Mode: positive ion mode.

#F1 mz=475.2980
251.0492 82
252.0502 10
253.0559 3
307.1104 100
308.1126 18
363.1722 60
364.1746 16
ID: Ion C28H44O4P+, likely [M+H]+ of C28H43O4P; structure open. Confidence 0.90. tR 8.5 min.
Chance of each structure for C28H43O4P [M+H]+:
  bis(2,4-ditert-butylphenyl) hydrogen phosphate, CC(C)(C)c1ccc(OP(=O)(O)Oc2ccc(C(C)(C)C)cc2C(C)(C)C)c(C(C)(C)C)c1 (30%)
  bis(2,6-ditert-butylphenyl) hydrogen phosphate, CC(C)(C)c1cccc(C(C)(C)C)c1OP(=O)(O)Oc1c(C(C)(C)C)cccc1C(C)(C)C (7%)
  CC(C)(C)CC(C)(C)c1ccc(OP(=O)(O)Oc2ccc(C(C)(C)CC(C)(C)C)cc2)cc1 (4%)
  bis(3,5-ditert-butylphenyl) hydrogen phosphate, CC(C)(C)c1cc(OP(=O)(O)Oc2cc(C(C)(C)C)cc(C(C)(C)C)c2)cc(C(C)(C)C)c1 (3%)
  not listed (56%)
Assigned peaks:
  307.1104 = C16H20O4P+ (loss of C12H24)
  363.1722 = C20H28O4P+ (loss of C8H16)

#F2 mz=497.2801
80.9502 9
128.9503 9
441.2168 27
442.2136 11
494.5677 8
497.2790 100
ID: Ion formula probably C32H37N2O3+. A better scan would help confirm this. tR 8.5 min.

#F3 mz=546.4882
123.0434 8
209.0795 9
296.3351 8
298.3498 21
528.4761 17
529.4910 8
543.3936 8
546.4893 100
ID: Ion formula probably C35H64NO3+. A better scan would help confirm this. tR 9.4 min.

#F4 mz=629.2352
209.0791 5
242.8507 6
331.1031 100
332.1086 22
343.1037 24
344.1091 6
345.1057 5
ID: Candidate ion formulas, none certain: C31H37N2O12+ (score 0.14, explains 84%). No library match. tR 9.5 min.

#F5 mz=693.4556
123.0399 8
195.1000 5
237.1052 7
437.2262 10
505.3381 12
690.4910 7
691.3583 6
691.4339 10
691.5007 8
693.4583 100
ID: Composition C37H66NaO10+; not identified further. A better scan would help confirm this. tR 9.6 min.

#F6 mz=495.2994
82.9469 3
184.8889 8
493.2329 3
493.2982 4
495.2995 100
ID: Ion formula probably C33H39N2O2+. A better scan would help confirm this. tR 9.8 min.

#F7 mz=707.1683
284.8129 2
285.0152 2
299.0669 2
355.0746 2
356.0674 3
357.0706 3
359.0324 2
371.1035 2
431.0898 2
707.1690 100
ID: Reads as siloxane background ion. A better scan would help confirm this. Confidence 0.93. tR 10.1 min.

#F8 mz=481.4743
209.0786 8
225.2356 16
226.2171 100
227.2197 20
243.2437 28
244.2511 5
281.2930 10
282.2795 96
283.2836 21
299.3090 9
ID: Candidate ion formulas, none certain: C30H61N2O2+ (score 0.50, explains 49%). The first would be C30H60N2O2 as [M+H]+. Assuming C30H61N2O2+: main product ions: 282.2795 C18H36NO+, 243.2437 C14H31N2O+, 226.2171 C14H28NO+. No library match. tR 10.5 min.

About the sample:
Organism: Homo sapiens
Acquired on: maXis
Preparation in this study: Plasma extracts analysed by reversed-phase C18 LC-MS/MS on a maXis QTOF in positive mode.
Material: blood plasma
Method: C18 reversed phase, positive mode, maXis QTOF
Title: ONR - Human-Plasma - QTOF
Tags: human, plasma
Repository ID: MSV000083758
